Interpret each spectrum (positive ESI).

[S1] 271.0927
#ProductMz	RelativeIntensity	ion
84.0449	45	C4H6NO+
98.0973	189	C6H12N+
100.0741	55
114.0654	182
122.0238	804	C6H4NO2+
123.0274	86
124.0782	36
125.0710	86	C6H9N2O+
132.0790	36
136.0605	38
139.0498	578	C6H7N2O2+
140.0344	429	C6H6NO3+
151.0865	36
160.0969	999
161.1009	48
165.1033	51	C9H13N2O+
167.0548	59	C5H11O6+
180.1007	79
What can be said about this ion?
Likely formula C11H14N2O6 ([M+H]+, ion C11H15N2O6+). (p = 0.90). RT 0.4 min.
Chance of each structure for C11H14N2O6 [M+H]+: NC(=O)c1cccn(C2OC(CO)C(O)C2O)c1=O 24%; 1 Beta-ribofuranosylpyridin-4-one 3-carboxamide, NC(=O)c1cn(C2OC(CO)C(O)C2O)ccc1=O 7%; not listed 69%

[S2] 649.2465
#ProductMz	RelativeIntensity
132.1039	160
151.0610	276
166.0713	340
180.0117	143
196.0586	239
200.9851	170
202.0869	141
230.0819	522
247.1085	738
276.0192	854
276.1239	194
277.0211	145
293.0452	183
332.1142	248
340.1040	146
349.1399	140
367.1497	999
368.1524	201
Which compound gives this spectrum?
Unassigned. RT 0.5 min.

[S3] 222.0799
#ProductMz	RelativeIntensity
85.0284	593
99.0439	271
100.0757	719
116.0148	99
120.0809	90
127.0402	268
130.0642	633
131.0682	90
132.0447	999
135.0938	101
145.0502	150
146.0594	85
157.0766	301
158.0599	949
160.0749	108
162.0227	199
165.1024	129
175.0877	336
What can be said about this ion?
Low-mass fragments fit 157.0766 C10H9N2+, 145.0502 C6H9O4+, 120.0809 C8H10N+, 100.0757 C5H10NO+, 99.0439 C5H7O2+, 85.0284 C4H5O2+. RT 0.6 min.

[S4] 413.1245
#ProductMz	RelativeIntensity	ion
97.0283	136	C5H5O2+
107.0463	70	C2H7N2O3+
108.0458	76
109.0679	61
120.0809	655	C8H10N+
130.0523	106	C8H6N2+•
136.0619	999	C5H6N5+
137.0476	366	C7H7NO2+•
142.0853	69
162.0228	171	C5H8NO3S+
166.0868	238	C9H12NO2+
168.0684	73
172.0448	61
178.0511	64	C9H8NO3+
180.0667	61	C9H10NO3+
182.0832	163
231.0866	64
242.1036	105
What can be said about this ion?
Likely formula C15H20N6O6S ([M+H]+, ion C15H21N6O6S+). Likely class: 5'-deoxyribonucleosides. This scan alone may not settle the call. (p = 0.88). RT 0.6 min.
Chance of each structure for C15H20N6O6S [M+H]+: CC(=O)NC(CSCC1OC(n2cnc3c(N)ncnc32)C(O)C1O)C(=O)O (in silico) 18%; not listed 82%

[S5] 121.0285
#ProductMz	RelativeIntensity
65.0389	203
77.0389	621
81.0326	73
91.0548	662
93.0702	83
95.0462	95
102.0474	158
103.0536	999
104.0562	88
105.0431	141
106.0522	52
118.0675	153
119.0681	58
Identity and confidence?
Ion formula C7H5O2+; adduct and structure open. Some main peaks are unassigned, so the spectrum may be mixed. RT 0.7 min.

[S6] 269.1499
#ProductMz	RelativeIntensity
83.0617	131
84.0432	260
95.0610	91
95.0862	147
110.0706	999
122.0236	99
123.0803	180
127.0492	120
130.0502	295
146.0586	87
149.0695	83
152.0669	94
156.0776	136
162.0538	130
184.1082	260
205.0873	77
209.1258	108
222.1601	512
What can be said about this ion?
Likely formula C13H20N2O4 ([M+H]+, ion C13H21N2O4+). Some main peaks are unassigned, so the spectrum may be mixed. RT 0.7 min.

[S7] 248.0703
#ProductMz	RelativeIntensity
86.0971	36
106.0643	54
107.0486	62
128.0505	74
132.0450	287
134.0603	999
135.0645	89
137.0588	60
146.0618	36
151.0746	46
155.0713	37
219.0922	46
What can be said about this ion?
Formula candidates: C8H14N3O4S+, score 0.42; C16H10NO2+, score 0.08. RT 0.8 min.

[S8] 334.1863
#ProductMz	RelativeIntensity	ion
85.0284	999	C4H5O2+
105.0343	85	C7H5O+
109.0648	257	C7H9O+
113.0599	223	C6H9O2+
120.0805	105	C8H10N+
127.0762	105	C7H11O2+
137.0596	847	C8H9O2+
144.1017	267	C7H14NO2+
145.0508	169
146.0605	230	C9H8NO+
149.0597	268	C9H9O2+
155.0690	245
163.0410	115
168.0804	87	C12H10N+
181.0184	91
188.0700	223
213.0746	88
334.1850	634	C15H28NO7+ (precursor)
Annotation?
Best ion formula, uncertain: C15H28NO7+. (p = 0.55). RT 1.3 min.

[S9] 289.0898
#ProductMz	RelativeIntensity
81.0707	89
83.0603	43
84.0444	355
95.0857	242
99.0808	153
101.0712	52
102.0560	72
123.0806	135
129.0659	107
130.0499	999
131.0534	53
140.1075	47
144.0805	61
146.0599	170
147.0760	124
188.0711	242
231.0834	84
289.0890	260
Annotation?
Low-mass fragments fit 130.0499 C5H8NO3+, 129.0659 C5H9N2O2+, 123.0806 C8H11O+, 101.0712 C4H9N2O+, 99.0808 C6H11O+, 95.0857 C7H11+, 84.0444 C4H6NO+. Commonly read as 84.0444 (glutamate or glutamine fragment), though other structures fit. RT 1.3 min.

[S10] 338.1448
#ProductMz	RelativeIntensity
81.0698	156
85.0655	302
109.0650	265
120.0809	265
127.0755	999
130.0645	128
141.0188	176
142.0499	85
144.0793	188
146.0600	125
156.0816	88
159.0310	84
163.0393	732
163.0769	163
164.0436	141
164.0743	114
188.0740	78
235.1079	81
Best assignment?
Low-mass fragments fit 142.0499 C6H8NO3+, 127.0755 C7H11O2+, 120.0809 C8H10N+, 109.0650 C7H9O+, 81.0698 C6H9+. Commonly read as 120.0809 (phenylalanine immonium), though other structures fit. RT 1.3 min.

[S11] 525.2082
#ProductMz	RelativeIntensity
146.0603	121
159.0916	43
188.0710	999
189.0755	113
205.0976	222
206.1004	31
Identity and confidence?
Formula candidates: C24H33N2O11+, score 0.55. Assuming C24H33N2O11+: assigned ions: 205.0976 C11H13N2O2+, 188.0710 C11H10NO2+, 159.0916 C10H11N2+, 146.0603 C9H8NO+. RT 1.4 min.

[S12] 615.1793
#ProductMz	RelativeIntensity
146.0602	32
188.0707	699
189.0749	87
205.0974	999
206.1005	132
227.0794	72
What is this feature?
Unassigned. RT 1.4 min.

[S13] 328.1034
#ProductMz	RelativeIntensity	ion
98.9852	30
106.0654	37
110.0601	999	C6H8NO+
111.0646	54
113.0221	64
134.0601	600	C8H8NO+
135.0630	81
152.0703	498	C8H10NO2+
163.0063	45
181.0177	52
Identity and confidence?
[M+H]+ of C14H17NO8; a weak lead is CC(=O)Nc1ccccc1OC1OC(C(=O)O)C(O)C(O)C1O or something close to it. Likely class: Organooxygen compounds. (p = 0.52). RT 1.5 min.
Chance of each structure for C14H17NO8 [M+H]+: CC(=O)Nc1ccccc1OC1OC(C(=O)O)C(O)C(O)C1O 33%; Acetaminophen glucuronide, CC(=O)Nc1ccc(OC2OC(C(=O)O)C(O)C(O)C2O)cc1 11%; CC(=O)Nc1ccc(OC(=O)C2OC(O)C(O)C(O)C2O)cc1 4%; not listed 52%

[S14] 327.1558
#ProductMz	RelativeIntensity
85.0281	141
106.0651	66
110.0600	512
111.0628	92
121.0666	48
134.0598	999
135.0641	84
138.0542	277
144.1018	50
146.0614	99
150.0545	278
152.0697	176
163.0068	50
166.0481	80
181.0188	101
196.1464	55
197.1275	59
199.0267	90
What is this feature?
Low-mass fragments fit 144.1018 C7H14NO2+, 134.0598 C8H8NO+, 110.0600 C6H8NO+, 106.0651 C7H8N+, 85.0281 C4H5O2+. Formula candidates: C15H23N2O6+, score 0.17. RT 1.5 min.

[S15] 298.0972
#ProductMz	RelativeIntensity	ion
81.0703	79	C6H9+
84.0447	104	C4H6NO+
85.0285	288	C4H5O2+
95.0841	39
109.0654	59	C7H9O+
130.0497	169	C5H8NO3+
136.0622	999	C5H6N5+
137.0603	217	C8H9O2+
144.1026	32
154.0876	43
Annotation?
[M+H]+ of C11H15N5O3S; a weak lead is 5'-methylthioadenosine, CSCC1OC(n2cnc3c(N)ncnc32)C(O)C1O or something close to it. (p = 0.61). RT 1.5 min.
Chance of each structure for C11H15N5O3S [M+H]+: 5'-methylthioadenosine, CSCC1OC(n2cnc3c(N)ncnc32)C(O)C1O 22%; CCSC1OC(n2cnc3c(N)ncnc32)C(O)C1O (in silico) 3%; not listed 75%

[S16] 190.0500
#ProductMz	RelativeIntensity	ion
92.0485	62
107.0488	50	C7H7O+ (C3HNO2 lost)
116.0498	523	C8H6N+ (C2H2O3 lost)
118.0629	54
134.0600	344	C8H8NO+ (C2O2 lost)
144.0443	628	C9H6NO+ (CH2O2 lost)
145.0482	63
146.0615	65
148.0404	64	C8H6NO2+ (C2H2O lost)
162.0552	999	C9H8NO2+ (CO lost)
163.0553	104
Annotation?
[M+H]+ of C10H7NO3, probably Kynurenic acid, O=C(O)c1cc(=O)c2ccccc2[nH]1. Likely class: Quinolines and derivatives. (p = 0.78). RT 1.8 min.
Chance of each structure for C10H7NO3 [M+H]+: Kynurenic acid, O=C(O)c1cc(=O)c2ccccc2[nH]1 78%; 8-hydroxy-2-quinolinecarboxylic acid, O=C(O)c1ccc2cccc(O)c2n1 5%; not listed 17%

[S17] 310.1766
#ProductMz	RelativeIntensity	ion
84.0449	152	C4H6NO+
91.0546	188	C7H7+
122.0654	40
123.0811	58	C8H11O+
129.0647	110
130.0500	999	C5H8NO3+
131.0559	58
136.0764	126	C8H10NO+
147.0774	89	C5H11N2O3+
204.1051	42
224.0662	38
241.0946	49
242.0949	32
259.0778	30
265.0939	101
Annotation?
Best ion formula, uncertain: C15H24N3O4+. (p = 0.61). RT 2.0 min.

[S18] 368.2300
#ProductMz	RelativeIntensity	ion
110.0715	999	C5H8N3+
111.0768	39
130.0499	46	C5H8NO3+
138.0656	62	C6H8N3O+
156.0795	120
164.1183	223	C9H14N3+
166.0620	414	C7H8N3O2+
193.0492	117	C10H9O4+
209.1391	183	C10H17N4O+
220.1082	229	C11H14N3O2+
223.1544	125
237.1349	210	C11H17N4O2+
241.0919	44
251.1544	119
265.0912	100
269.1610	448	C12H21N4O3+ (C5H9NO lost)
270.1632	51
287.0974	53
What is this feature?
[M+H]+ of C17H29N5O4; a weak lead is CC(C)CC(NC(=O)C(Cc1cnc[nH]1)NC(=O)C(N)C(C)C)C(=O)O or something close to it. (p = 0.52). RT 2.1 min.
Chance of each structure for C17H29N5O4 [M+H]+: CCC(C)C(NC(=O)C(Cc1cnc[nH]1)NC(=O)C(N)C(C)C)C(=O)O 12%; CC(C)CC(NC(=O)C(Cc1cnc[nH]1)NC(=O)C(N)C(C)C)C(=O)O 12%; not listed 76%

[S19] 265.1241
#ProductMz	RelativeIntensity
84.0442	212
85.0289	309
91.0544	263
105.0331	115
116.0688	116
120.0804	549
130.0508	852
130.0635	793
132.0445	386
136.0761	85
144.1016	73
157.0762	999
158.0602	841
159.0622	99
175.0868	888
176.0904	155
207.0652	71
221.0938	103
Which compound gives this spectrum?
Low-mass fragments fit 91.0544 C7H7+, 85.0289 C4H5O2+. Commonly read as 91.0544 (benzyl or tropylium), though other structures fit. RT 2.4 min.

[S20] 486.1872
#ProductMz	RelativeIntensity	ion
186.0919	183	C12H12NO+
200.1072	145	C13H14NO+
228.1022	147	C14H14NO2+
309.1475	31
310.1556	999	C18H20N3O2+
311.1584	207
362.1236	46	C18H20NO7+
404.1343	44	C20H22NO8+ (C4H6N2 lost)
486.1869	554	C24H28N3O8+ (precursor)
Annotation?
[M+H]+ of C24H27N3O8; a weak lead is Cc1nccn1CC1CCc2c(c3cccc(OC4OC(C(=O)O)C(O)C(O)C4O)c3n2C)C1=O or something close to it. (p = 0.61). RT 2.4 min.
Chance of each structure for C24H27N3O8 [M+H]+: Cc1nccn1CC1CCc2c(c3cccc(OC4OC(C(=O)O)C(O)C(O)C4O)c3n2C)C1=O 61%; not listed 39%

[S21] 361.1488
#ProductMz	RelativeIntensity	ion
85.0276	114	C4H5O2+
91.0539	130	C7H7+
93.0713	175
107.0870	148
109.0650	999	C7H9O+
110.0665	163
114.0657	113
121.0653	289	C8H9O+
123.0804	206	C8H11O+
139.0756	194	C8H11O2+
141.0180	274	C6H5O4+
149.0603	147	C9H9O2+
149.0960	278	C10H13O+
163.0750	179	C10H11O2+
167.1078	129	C10H15O2+
172.0404	450
215.0861	196
261.0906	165
Best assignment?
Likely formula C16H24O9 ([M+H]+, ion C16H25O9+). This scan alone may not settle the call. (p = 0.77). RT 2.5 min.

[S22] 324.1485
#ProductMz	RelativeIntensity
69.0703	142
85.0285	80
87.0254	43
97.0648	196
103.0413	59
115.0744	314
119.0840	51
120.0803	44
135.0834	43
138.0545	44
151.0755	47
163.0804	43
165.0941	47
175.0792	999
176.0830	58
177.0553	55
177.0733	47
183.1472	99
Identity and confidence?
Low-mass fragments fit 97.0648 C6H9O+, 85.0285 C4H5O2+, 69.0703 C5H9+. RT 2.5 min.

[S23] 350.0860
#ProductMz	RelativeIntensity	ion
81.0690	96
85.0286	106	C4H5O2+
95.0878	106
97.1022	168	C7H13+
113.0951	71
114.0682	93
128.0491	814	C9H6N+
130.0650	624	C9H8N+
141.0179	85	C6H5O4+
141.0910	216	C8H13O2+
143.0842	77
143.1062	388	C8H15O2+
146.0603	788	C9H8NO+
151.0754	100	C9H11O2+
156.0447	283	C10H6NO+
174.0551	999	C10H8NO2+
348.0942	115
348.2330	70
Identity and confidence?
Best ion formula, uncertain: C14H17NNaO8+. This ion alone may not settle the call. (p = 0.61). RT 2.6 min.

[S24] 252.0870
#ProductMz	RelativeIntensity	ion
79.0534	44	C6H7+
93.0705	47	C7H9+
103.0547	94	C8H7+
105.0704	77	C8H9+
117.0335	369	C8H5O+
130.0634	39
132.0550	37
134.0358	68
145.0286	735	C9H5O2+
146.0306	70
148.0754	107	C9H10NO+
148.1117	83
149.0606	152	C9H9O2+
150.0635	39
152.0704	60	C8H10NO2+
177.0548	999	C10H9O3+ (C2H5NO2 lost)
178.0573	43
204.1404	31
Which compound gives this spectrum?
[M+H]+ of C12H13NO5; best candidate, uncertain: N-feruloylglycine, COc1cc(C=CC(=O)NCC(=O)O)ccc1O. (p = 0.60). RT 2.8 min.
Chance of each structure for C12H13NO5 [M+H]+: N-feruloylglycine, COc1cc(C=CC(=O)NCC(=O)O)ccc1O 60%; not listed 40%

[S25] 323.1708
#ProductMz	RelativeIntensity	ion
69.0701	168	C5H9+
85.0281	203	C4H5O2+
91.0556	96
95.0124	285	C5H3O2+
97.1015	204	C7H13+
105.0691	145	C8H9+
111.1171	215	C8H15+
119.0868	172
121.0645	286	C8H9O+
122.0619	107
129.1267	249	C8H17O+
136.0770	182
141.0180	924	C6H5O4+
143.1069	358	C8H15O2+
144.0659	158
147.0813	149	C10H11O+
149.0959	999	C10H13O+
164.0710	122
What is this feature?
Best ion formula, uncertain: C14H27O8+. (p = 0.79). RT 3.0 min.

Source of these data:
Organism or sample type: Homo sapiens
Acquired on: maXis
Preparation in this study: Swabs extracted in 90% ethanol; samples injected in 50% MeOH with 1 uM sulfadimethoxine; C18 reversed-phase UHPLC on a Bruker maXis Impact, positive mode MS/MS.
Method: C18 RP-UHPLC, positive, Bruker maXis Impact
Clinical group: pregnant
Material: urine
Treatment: before probiotic supplement
Study: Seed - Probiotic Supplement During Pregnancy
